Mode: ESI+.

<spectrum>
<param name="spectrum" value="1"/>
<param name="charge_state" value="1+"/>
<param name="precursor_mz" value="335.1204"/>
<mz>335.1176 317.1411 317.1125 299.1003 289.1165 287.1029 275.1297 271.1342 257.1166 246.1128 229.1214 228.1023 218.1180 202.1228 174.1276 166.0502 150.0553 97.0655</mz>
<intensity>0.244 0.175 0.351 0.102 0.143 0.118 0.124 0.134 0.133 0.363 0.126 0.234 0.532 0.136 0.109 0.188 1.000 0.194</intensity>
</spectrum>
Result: Probably not a sample metabolite as such: calcium adduct ion, CaC11H25N3O4S+. Confidence 0.53. RT = 3.8 min

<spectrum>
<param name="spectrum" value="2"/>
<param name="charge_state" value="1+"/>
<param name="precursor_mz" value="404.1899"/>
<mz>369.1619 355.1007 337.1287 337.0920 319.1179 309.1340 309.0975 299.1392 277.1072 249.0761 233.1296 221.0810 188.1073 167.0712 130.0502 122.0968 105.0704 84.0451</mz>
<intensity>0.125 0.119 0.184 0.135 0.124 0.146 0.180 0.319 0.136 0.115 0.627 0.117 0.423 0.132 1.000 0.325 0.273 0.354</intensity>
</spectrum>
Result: Fragments with one fitting formula: 130.0502 C5H8NO3+, 122.0968 C8H12N+, 105.0704 C8H9+, 84.0451 C4H6NO+. Commonly read as 84.0451 (glutamate or glutamine fragment), though other structures fit. RT = 3.8 min

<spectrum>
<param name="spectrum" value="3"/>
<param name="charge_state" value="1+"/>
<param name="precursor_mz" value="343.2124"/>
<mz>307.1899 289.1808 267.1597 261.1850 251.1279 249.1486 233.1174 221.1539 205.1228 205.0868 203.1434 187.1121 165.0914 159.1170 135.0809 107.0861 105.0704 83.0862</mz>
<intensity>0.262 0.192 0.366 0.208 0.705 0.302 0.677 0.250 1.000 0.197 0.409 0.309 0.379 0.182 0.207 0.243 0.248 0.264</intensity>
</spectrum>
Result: Neutral losses: 3 H2O to 289.1808. Ion formula probably C18H31O6+. Confidence 0.81. RT = 3.8 min

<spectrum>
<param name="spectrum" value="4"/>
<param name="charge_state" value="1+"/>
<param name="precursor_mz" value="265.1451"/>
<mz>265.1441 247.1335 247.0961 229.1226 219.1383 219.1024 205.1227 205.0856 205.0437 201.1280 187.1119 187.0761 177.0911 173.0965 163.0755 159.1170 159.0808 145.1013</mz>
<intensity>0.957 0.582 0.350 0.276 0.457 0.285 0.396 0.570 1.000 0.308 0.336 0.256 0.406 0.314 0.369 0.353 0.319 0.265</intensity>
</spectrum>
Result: Ion formula C15H21O4+; adduct and structure open. Confidence 1.00. RT = 3.8 min

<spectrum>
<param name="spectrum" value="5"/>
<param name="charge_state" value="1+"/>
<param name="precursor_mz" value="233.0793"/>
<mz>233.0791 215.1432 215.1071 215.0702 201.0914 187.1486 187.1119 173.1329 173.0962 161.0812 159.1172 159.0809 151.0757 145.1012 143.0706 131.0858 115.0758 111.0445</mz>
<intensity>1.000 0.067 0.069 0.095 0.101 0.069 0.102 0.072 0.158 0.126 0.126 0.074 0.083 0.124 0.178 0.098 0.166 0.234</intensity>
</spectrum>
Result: Neutral losses: H2O to 215.0702. Ion C11H14NaO4+, likely [M+Na]+ of C11H14O4; structure open. This scan alone may not settle the call. Confidence 0.82. RT = 3.8 min

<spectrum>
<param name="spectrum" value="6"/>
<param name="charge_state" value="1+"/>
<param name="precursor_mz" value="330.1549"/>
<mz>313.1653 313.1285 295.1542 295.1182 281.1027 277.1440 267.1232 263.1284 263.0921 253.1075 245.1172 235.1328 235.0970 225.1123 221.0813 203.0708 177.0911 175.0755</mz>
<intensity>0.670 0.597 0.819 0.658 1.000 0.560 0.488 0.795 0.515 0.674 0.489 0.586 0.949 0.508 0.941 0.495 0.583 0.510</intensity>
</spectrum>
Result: Probably not a sample metabolite as such: calcium adduct ion, CaC10H27N4O4Na+. Confidence 0.58. RT = 3.9 min

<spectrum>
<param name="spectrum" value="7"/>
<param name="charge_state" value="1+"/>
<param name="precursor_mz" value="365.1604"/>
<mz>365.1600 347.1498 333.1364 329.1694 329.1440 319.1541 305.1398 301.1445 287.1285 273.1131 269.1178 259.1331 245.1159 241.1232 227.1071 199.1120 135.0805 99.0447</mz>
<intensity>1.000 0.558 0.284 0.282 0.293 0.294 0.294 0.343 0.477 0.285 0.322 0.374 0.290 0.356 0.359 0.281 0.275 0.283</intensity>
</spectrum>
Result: Neutral losses: H2O to 347.1498, CH4O to 333.1364, C2H4O2 to 305.1398, CH2O2 + H2O to 301.1445. Fragments: 347.1498 C19H23O6+, 287.1285 C17H19O4+, 259.1331 C16H19O3+, 227.1071 C15H15O2+. Ion C19H25O7+, likely [M+H]+ of C19H24O7; structure open. Confidence 0.86. RT = 3.9 min

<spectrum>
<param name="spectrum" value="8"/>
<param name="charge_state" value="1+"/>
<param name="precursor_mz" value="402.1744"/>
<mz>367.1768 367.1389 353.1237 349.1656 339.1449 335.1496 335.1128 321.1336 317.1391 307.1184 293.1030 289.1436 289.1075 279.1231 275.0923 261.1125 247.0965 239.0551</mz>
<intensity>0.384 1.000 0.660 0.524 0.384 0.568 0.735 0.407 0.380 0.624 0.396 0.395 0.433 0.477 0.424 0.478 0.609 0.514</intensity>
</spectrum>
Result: Neutral losses: H2O + NH3 to 367.1389. Ion C18H28NO9+, likely [M+NH4]+ of C18H24O9; structure open. This scan alone may not settle the call. Confidence 0.70. RT = 3.9 min

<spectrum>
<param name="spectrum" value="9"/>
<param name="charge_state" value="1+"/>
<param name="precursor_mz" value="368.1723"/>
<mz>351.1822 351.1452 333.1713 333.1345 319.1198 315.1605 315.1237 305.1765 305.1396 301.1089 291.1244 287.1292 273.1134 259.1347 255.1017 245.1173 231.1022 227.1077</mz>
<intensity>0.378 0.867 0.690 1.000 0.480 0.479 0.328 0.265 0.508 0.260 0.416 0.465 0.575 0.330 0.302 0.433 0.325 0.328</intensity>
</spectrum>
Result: Probably not a sample metabolite as such: calcium adduct ion, CaC14H32O8+. Confidence 0.73. RT = 3.9 min

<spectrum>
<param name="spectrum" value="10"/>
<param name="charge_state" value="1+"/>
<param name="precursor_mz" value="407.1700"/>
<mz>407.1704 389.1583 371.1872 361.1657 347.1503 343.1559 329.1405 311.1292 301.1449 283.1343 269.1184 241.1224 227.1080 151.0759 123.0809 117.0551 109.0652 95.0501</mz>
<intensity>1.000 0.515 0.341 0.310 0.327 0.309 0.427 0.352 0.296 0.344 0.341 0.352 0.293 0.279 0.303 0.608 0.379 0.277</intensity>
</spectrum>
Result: Neutral losses: CH2O2 to 361.1657, C2H4O2 to 347.1503, CH2O2 + H2O to 343.1559, C6H12O6 to 227.1080. Fragments: 329.1405 C19H21O5+, 117.0551 C5H9O3+, 109.0652 C7H9O+. Ion C21H27O8+, likely [M+H]+ of C21H26O8; structure open. Confidence 0.84. RT = 3.9 min

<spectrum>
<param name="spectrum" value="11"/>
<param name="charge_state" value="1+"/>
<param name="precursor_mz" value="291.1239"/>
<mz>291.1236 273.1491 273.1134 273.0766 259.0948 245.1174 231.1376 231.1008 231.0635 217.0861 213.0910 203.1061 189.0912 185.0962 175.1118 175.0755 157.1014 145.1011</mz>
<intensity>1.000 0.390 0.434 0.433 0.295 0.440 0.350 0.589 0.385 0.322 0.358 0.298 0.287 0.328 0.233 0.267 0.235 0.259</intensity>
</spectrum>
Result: Neutral losses: H2O to 273.1134. Ion formula C16H19O5+; adduct and structure open. Confidence 0.99. RT = 3.9 min

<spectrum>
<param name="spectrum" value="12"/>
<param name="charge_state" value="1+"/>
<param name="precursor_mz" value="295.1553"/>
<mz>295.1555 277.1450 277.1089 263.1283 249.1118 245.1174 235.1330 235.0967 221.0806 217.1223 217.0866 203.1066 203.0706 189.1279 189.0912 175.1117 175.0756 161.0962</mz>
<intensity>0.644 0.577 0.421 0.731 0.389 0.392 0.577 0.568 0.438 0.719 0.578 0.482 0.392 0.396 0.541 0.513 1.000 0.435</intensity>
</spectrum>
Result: Neutral losses: H2O to 277.1450. Ion C16H23O5+, likely [M+H]+ of C16H22O5; structure open. Confidence 0.84. RT = 4.0 min

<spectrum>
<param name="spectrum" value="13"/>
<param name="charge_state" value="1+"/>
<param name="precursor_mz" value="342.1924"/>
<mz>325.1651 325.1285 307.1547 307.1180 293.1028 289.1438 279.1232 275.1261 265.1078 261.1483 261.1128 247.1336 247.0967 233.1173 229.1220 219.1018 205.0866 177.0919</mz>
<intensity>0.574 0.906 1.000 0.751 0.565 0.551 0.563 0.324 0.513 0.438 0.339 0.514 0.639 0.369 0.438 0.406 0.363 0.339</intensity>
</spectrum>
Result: Probably not a sample metabolite as such: calcium adduct ion, CaC11H32N3O6+. Confidence 0.64. RT = 4.0 min

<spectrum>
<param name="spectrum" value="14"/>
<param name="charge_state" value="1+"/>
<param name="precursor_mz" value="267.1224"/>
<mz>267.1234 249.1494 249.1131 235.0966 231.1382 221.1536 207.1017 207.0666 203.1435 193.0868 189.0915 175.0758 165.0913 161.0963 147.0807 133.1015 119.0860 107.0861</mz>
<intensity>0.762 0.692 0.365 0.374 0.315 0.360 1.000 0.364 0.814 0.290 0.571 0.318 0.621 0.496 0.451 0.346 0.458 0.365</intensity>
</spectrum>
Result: Neutral losses: H2O to 249.1131, CH4O to 235.0966, C2H4O2 to 207.1017. Ion formula probably C14H19O5+. Confidence 0.79. RT = 4.0 min

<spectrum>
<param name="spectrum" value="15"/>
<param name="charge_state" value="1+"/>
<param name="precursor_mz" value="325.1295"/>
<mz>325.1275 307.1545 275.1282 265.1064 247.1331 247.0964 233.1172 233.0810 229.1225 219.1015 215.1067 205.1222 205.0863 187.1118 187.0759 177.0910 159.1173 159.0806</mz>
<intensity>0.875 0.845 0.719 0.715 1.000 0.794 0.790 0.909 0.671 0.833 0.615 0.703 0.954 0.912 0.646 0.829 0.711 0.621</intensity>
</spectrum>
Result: Ion formula probably C16H21O7+. This scan alone may not settle the call. Confidence 0.72. RT = 4.0 min

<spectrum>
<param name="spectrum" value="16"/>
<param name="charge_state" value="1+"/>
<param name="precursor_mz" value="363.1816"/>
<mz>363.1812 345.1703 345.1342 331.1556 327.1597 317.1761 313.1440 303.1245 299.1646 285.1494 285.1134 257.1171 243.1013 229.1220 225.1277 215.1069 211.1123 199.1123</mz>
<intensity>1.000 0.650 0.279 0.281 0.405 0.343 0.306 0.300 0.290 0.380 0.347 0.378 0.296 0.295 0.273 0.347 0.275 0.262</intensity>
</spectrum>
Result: Neutral losses: CH4O to 331.1556, CH2O2 to 317.1761. Ion C20H27O6+, likely [M+H]+ of C20H26O6; structure open. Confidence 0.72. RT = 4.0 min

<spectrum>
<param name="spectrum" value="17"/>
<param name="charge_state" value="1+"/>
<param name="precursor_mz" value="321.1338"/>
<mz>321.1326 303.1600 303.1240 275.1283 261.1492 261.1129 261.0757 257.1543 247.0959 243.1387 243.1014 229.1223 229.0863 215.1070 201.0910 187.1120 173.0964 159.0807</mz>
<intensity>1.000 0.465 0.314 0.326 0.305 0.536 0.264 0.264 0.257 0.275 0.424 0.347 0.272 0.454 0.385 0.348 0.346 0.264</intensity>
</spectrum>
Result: Neutral losses: H2O to 303.1240, CH2O2 to 275.1283, C2H4O2 to 261.1129, C6H10O5 to 159.0807. Ion formula C17H21O6+; adduct and structure open. This scan alone may not settle the call. Confidence 0.98. RT = 4.0 min

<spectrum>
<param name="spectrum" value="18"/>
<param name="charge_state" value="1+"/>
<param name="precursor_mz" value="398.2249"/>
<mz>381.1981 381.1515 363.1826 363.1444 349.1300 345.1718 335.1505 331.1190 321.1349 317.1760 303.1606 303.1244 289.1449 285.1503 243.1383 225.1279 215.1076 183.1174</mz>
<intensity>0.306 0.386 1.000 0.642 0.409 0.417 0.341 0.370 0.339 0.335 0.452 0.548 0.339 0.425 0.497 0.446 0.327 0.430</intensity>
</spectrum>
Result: Probably not a sample metabolite as such: calcium adduct ion, CaC14H38N4O4S+. Confidence 0.68. RT = 4.0 min

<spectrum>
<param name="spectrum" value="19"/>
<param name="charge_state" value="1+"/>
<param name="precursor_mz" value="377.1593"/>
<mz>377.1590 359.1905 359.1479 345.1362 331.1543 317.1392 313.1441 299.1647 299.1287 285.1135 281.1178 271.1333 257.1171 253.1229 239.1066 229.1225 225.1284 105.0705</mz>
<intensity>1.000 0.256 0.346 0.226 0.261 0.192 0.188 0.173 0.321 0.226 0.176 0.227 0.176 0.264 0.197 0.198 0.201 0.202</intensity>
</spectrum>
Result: Neutral losses: CH2O2 to 331.1543, C2H4O2 to 317.1392, CH2O2 + H2O to 313.1441. Fragments: 331.1543 C19H23O5+, 299.1287 C18H19O4+, 253.1229 C17H17O2+. Ion formula C20H25O7+; adduct and structure open. Confidence 0.99. RT = 4.1 min

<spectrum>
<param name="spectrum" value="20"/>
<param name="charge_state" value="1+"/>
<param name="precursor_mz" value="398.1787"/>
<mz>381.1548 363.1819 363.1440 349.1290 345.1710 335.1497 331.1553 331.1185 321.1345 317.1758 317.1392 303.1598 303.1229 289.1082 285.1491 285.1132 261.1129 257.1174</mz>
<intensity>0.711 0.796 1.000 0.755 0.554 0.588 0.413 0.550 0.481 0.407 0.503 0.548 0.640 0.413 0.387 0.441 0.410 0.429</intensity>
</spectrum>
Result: Neutral losses: NH3 to 381.1548, H2O + NH3 to 363.1440. Ion C19H28NO8+, likely [M+NH4]+ of C19H24O8; structure open. This scan alone may not settle the call. Confidence 0.78. RT = 4.1 min

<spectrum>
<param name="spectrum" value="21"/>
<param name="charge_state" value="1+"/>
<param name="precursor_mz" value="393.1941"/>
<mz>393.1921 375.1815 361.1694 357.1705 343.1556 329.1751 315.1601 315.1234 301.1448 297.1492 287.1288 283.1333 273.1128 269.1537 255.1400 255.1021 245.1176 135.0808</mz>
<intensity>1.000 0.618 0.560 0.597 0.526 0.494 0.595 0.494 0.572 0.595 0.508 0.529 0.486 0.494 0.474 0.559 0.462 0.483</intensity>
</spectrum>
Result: Neutral losses: CH4O to 361.1694. Main product ions: 375.1815 C21H27O6+, 357.1705 C21H25O5+, 315.1601 C19H23O4+, 301.1448 C18H21O4+, 297.1492 C19H21O3+, 283.1333 C18H19O3+. Ion C21H29O7+, likely [M+H]+ of C21H28O7; structure open. Confidence 0.83. RT = 4.1 min

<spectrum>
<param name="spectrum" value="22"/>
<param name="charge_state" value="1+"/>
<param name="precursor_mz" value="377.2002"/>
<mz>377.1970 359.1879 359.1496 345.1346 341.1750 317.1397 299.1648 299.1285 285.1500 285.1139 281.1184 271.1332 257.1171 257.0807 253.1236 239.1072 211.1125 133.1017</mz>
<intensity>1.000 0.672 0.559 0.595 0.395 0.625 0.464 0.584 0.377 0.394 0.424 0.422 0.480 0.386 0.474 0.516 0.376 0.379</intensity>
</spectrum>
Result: Ion formula probably C17H30NO8+. What was isolated is the M+1 isotope of that ion. RT = 4.2 min

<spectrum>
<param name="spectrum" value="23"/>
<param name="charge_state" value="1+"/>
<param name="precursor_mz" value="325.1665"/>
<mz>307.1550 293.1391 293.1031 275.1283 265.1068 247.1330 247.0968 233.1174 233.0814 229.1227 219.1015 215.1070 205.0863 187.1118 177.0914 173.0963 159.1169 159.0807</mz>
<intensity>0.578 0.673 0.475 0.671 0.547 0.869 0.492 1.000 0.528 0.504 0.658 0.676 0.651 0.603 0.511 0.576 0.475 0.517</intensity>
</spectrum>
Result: Assigned ions: 247.1330 C15H19O3+, 233.1174 C14H17O3+, 215.1070 C14H15O2+. Ion C17H25O6+, likely [M+H]+ of C17H24O6; structure open. Confidence 0.74. RT = 4.2 min

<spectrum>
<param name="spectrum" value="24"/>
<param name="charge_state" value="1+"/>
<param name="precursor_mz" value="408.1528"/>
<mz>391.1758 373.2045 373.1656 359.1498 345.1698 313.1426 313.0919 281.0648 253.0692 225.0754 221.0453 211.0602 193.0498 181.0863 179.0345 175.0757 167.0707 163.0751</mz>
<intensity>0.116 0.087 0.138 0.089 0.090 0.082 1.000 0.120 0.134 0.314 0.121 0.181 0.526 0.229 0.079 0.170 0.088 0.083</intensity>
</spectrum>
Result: Ion formula probably C16H26NO11+. Confidence 0.60. RT = 4.2 min

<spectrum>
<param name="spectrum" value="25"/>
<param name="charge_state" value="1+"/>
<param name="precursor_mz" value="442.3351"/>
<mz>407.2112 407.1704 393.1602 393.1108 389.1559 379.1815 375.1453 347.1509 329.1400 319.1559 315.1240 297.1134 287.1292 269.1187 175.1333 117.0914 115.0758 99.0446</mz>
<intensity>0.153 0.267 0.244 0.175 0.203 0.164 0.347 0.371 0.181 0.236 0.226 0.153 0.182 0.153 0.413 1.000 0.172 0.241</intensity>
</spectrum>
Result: Main product ions: 175.1333 C9H19O3+, 117.0914 C6H13O2+, 115.0758 C6H11O2+, 99.0446 C5H7O2+. [M+NH4]+ of C21H44O8; probably PPG (7), CC(O)COC(C)COC(C)COC(C)COC(C)COC(C)COC(C)CO or a near isomer. Some main peaks are unassigned, so the spectrum may be mixed. RT = 4.2 min

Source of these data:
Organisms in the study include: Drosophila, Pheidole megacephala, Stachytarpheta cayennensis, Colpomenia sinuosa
Mass spectrometer: Q Exactive
Latitude and longitude as deposited: 21.63 N, 158.05 W
Material: seawater dissolved organic matter
Method: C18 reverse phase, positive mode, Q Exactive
Extract: methanol (100%)
Title: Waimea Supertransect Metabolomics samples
